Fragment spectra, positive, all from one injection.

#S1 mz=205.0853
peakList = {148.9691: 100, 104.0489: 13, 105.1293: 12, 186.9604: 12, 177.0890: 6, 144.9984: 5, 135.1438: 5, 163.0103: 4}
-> Ion formula C12H13O3+; adduct and structure open. This scan alone may not settle the call. Some main peaks are unassigned, so the spectrum may be mixed. Elutes at 11.2 min.

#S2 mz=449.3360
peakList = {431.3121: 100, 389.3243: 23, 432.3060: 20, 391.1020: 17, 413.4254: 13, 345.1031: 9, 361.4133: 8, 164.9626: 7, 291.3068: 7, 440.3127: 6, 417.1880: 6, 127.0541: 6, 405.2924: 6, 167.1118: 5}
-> Ion formula C26H45N2O4+; adduct and structure open. This scan alone may not settle the call. Some main peaks are unassigned, so the spectrum may be mixed. Elutes at 11.3 min.

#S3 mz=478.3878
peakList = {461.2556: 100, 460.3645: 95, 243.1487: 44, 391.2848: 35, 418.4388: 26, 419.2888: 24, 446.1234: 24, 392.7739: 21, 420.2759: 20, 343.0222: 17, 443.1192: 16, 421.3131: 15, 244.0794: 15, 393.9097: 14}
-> Ion formula probably C29H52NO4+. Some main peaks are unassigned, so the spectrum may be mixed. Elutes at 11.4 min.

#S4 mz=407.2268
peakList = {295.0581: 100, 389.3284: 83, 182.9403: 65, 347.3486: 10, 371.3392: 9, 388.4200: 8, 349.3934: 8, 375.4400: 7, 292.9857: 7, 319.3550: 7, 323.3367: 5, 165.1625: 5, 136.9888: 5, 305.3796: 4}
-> Ion formula probably C20H39O4S2+. This scan alone may not settle the call. Some main peaks are unassigned, so the spectrum may be mixed. Elutes at 11.4 min.

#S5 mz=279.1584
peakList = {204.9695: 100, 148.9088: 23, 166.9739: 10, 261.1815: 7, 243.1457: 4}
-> Ion formula C16H23O4+; adduct and structure open. This scan alone may not settle the call. Some main peaks are unassigned, so the spectrum may be mixed. Elutes at 11.4 min.

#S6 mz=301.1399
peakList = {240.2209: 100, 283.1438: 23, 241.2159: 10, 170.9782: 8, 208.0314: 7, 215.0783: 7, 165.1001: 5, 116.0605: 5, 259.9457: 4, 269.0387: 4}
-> Ion formula probably C16H22NaO4+. This scan alone may not settle the call. Elutes at 11.5 min.

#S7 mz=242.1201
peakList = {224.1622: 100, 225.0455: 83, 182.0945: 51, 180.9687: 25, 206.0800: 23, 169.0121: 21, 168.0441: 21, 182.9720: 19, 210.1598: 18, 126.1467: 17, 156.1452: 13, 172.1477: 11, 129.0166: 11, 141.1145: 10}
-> Ion formula probably C12H20NO2S+. This scan alone may not settle the call. Some main peaks are unassigned, so the spectrum may be mixed. Elutes at 11.6 min.

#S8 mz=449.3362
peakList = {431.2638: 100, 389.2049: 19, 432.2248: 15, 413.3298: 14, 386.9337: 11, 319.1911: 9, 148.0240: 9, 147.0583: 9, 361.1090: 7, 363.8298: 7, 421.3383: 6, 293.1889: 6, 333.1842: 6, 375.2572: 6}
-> Ion formula C26H45N2O4+; adduct and structure open. This scan alone may not settle the call. Some main peaks are unassigned, so the spectrum may be mixed. Elutes at 11.7 min.

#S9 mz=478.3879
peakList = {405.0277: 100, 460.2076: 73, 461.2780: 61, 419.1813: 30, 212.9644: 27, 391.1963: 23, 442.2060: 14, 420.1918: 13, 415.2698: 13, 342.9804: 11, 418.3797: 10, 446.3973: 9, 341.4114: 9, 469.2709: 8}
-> Ion formula probably C29H52NO4+. This scan alone may not settle the call. Some main peaks are unassigned, so the spectrum may be mixed. Elutes at 11.7 min.

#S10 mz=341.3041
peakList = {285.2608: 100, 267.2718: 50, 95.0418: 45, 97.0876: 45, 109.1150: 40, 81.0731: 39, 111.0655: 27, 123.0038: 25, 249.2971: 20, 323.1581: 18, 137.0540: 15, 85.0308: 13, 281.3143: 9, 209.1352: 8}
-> Ion formula C21H41O3+; adduct and structure open. This scan alone may not settle the call. Some main peaks are unassigned, so the spectrum may be mixed. Elutes at 11.8 min.

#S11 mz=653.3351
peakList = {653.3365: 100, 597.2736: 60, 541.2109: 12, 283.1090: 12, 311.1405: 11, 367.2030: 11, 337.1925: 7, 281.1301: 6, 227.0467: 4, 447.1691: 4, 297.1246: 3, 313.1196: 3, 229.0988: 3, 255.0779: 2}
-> Mass differences fit C4H8 to 597.2736. Tentative formulas, best first: C34H55O8P2+ 0.55. If right, neutral C34H54O8P2, [M+H]+. Assuming C34H55O8P2+: assigned ions: 597.2736 C30H47O8P2+, 541.2109 C26H39O8P2+, 447.1691 C20H33O7P2+, 367.2030 C20H32O4P+, 337.1925 C19H30O3P+, 313.1196 C15H22O5P+, 311.1405 C16H24O4P+, 297.1246 C15H22O4P+, 283.1090 C14H20O4P+, 281.1301 C15H22O3P+, 229.0988 C11H18O3P+, 227.0467 C10H12O4P+. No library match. Elutes at 11.9 min.

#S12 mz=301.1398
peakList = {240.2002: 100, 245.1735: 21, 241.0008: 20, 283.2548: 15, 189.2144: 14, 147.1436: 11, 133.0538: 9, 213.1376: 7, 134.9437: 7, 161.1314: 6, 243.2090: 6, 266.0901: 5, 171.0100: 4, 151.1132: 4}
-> Ion formula C16H22NaO4+; adduct and structure open. This scan alone may not settle the call. Elutes at 12.0 min.

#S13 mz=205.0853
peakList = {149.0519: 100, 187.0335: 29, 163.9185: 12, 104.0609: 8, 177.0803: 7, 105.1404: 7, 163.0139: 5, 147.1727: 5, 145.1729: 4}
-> Ion formula probably C12H13O3+. This scan alone may not settle the call. Some main peaks are unassigned, so the spectrum may be mixed. Elutes at 12.0 min.

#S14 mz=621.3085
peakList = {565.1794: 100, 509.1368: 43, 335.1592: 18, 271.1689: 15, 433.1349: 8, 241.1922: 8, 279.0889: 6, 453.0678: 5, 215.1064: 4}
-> Ion formula C33H51O7P2+; adduct and structure open. This scan alone may not settle the call. Some main peaks are unassigned, so the spectrum may be mixed. Elutes at 12.0 min.

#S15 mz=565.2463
peakList = {509.1848: (100, "C25H35O7P2+ loss of C4H8"), 223.0516: (67, "C11H12O3P+"), 279.1138: (65, "C15H20O3P+"), 453.1221: (57, "C21H27O7P2+"), 271.2054: (36, "C19H27O+"), 565.2477: (34, "C29H43O7P2+ precursor"), 215.1429: (31, "C15H19O+"), 335.1766: (17, "C19H28O3P+"), 159.0803: (12, "C11H11O+"), 397.0596: (12, "C17H19O7P2+"), 377.0910: (10, "C15H23O7P2+"), 297.1248: (10, "C15H22O4P+"), 241.0623: (9, "C11H14O4P+"), 213.1637: (8, "C16H21+")}
-> Ion formula probably C29H43O7P2+. Estimated probability 0.58. Elutes at 12.1 min.

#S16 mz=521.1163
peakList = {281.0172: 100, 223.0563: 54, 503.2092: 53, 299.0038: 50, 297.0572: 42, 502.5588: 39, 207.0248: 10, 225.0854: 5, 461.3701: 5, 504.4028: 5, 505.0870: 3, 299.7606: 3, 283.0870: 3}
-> Likely siloxane background ion. This scan alone may not settle the call. Estimated probability 0.93. Elutes at 12.3 min.

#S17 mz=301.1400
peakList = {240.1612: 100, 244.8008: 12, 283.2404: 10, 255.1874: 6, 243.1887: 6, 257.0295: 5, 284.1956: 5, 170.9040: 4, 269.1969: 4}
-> Ion formula C16H22NaO4+; adduct and structure open. Another ion of the same compound would help confirm this. Elutes at 12.3 min.

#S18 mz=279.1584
peakList = {149.0232: (100, "C8H5O3+")}
-> Tentatively Dibutyl phthalate, CCCCOC(=O)c1ccccc1C(=O)OCCCC or a related isomer (C16H22O4, [M+H]+). Likely class: Benzene and substituted derivatives. Estimated probability 0.52. Elutes at 12.4 min.
Candidates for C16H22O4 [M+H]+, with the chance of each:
- Dibutyl phthalate, CCCCOC(=O)c1ccccc1C(=O)OCCCC 0.52
- Diisobutyl phthalate, CC(C)COC(=O)c1ccccc1C(=O)OCC(C)C 0.07
- MEHP, CCCCC(CC)COC(=O)c1ccccc1C(=O)O 0.05
- not listed 0.36

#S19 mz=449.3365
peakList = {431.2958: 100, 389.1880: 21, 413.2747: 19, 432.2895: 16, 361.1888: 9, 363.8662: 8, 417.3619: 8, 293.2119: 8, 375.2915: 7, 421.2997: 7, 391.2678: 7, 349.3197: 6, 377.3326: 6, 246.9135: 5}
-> Ion formula probably C26H45N2O4+. This scan alone may not settle the call. Some main peaks are unassigned, so the spectrum may be mixed. Elutes at 12.4 min.

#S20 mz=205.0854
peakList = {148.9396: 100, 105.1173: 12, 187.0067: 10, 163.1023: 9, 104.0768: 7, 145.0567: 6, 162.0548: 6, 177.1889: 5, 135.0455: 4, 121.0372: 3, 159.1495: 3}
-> Ion formula probably C12H13O3+. This scan alone may not settle the call. Some main peaks are unassigned, so the spectrum may be mixed. Elutes at 12.5 min.

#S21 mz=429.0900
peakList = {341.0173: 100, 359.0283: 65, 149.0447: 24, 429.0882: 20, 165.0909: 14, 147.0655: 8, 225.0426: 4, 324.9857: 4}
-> Likely siloxane background ion. Estimated probability 0.95. Elutes at 12.7 min.

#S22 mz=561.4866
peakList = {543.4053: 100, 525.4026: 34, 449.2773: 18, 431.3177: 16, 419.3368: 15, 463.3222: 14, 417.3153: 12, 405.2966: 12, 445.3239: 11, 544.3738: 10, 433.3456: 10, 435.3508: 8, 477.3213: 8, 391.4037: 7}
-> Ion formula probably C36H65O4+. This scan alone may not settle the call. Some main peaks are unassigned, so the spectrum may be mixed. Elutes at 12.7 min.

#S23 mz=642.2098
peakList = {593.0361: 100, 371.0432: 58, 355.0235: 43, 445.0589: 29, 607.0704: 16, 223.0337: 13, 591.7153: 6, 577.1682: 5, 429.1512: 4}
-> Likely siloxane background ion. This scan alone may not settle the call. Estimated probability 0.93. Elutes at 13.0 min.

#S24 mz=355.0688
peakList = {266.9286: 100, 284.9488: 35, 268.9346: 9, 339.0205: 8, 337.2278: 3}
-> Likely siloxane background ion. This scan alone may not settle the call. Estimated probability 0.93. Elutes at 13.1 min.

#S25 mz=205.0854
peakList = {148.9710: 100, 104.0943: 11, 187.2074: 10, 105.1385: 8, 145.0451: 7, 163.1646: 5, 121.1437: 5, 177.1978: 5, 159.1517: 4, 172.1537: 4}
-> Ion formula probably C12H13O3+. This scan alone may not settle the call. Some main peaks are unassigned, so the spectrum may be mixed. Elutes at 13.1 min.

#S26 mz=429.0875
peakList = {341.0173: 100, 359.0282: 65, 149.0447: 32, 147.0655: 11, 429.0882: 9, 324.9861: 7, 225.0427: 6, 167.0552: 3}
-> Likely siloxane background ion. Estimated probability 0.95. Elutes at 13.2 min.

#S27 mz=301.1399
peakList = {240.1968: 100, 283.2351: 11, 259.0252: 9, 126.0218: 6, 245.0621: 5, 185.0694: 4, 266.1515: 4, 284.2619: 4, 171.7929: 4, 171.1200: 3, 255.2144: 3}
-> Ion formula C16H22NaO4+; adduct and structure open. Another ion of the same compound would help confirm this. Elutes at 13.3 min.

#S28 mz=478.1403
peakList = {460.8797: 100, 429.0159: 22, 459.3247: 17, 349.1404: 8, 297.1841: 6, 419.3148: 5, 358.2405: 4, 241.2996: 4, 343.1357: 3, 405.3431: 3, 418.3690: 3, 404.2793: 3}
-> Likely siloxane background ion. This scan alone may not settle the call. Estimated probability 0.93. Elutes at 13.3 min.

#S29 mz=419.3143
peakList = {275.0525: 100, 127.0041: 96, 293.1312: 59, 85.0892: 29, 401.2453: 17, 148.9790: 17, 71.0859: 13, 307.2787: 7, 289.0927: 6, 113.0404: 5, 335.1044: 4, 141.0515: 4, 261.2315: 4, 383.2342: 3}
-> Ion formula C26H43O4+; adduct and structure open. This scan alone may not settle the call. Some main peaks are unassigned, so the spectrum may be mixed. Elutes at 13.4 min.

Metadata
Sample origin: Homo sapiens
Instrument: LTQ Velos ETD
Material: blood plasma
Clinical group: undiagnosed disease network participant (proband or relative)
Method: LC-MS/MS lipidomics positive mode
Project: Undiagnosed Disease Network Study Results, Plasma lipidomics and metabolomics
